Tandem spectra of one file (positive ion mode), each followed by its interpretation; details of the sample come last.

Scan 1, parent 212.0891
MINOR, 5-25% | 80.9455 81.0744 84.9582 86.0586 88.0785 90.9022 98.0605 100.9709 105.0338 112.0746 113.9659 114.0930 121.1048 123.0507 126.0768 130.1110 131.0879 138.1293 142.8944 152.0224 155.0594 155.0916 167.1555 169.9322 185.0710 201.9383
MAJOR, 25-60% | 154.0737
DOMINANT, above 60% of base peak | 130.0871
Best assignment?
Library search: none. Formula: undetermined. Low-mass fragments fit 114.0930 C6H12NO+, 86.0586 C4H8NO+. Observed at 144 s.

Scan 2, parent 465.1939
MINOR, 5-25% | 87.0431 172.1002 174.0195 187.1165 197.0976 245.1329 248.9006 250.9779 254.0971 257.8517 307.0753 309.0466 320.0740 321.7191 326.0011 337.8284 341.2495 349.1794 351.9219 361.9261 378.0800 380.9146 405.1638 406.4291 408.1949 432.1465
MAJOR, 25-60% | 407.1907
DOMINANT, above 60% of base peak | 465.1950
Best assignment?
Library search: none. Formula: undetermined. Low-mass fragments fit 87.0431 C4H7O2+. Observed at 191 s.

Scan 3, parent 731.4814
TRACE, below 5% | 109.0273 109.1012 [C8H13+] 148.9620 205.1997 226.0164 231.1041 [C14H15O3+] 245.8461 246.0674 365.1894 387.2735 473.8727 560.5207 646.3843
MINOR, 5-25% | 81.0367 95.0849 125.1374 196.0080 225.2222 [C15H29O+] 240.0954 343.2280 356.3021 369.2658 398.1125 475.2372 537.4871 538.4938 731.4839 [precursor]
DOMINANT, above 60% of base peak | 195.0031
Which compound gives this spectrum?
Ion formula probably C37H73NaO10P+. Observed at 448 s.

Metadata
Instrument: maXis
Run type: blank
Project: Cave Bacteria Metabolic Profiling
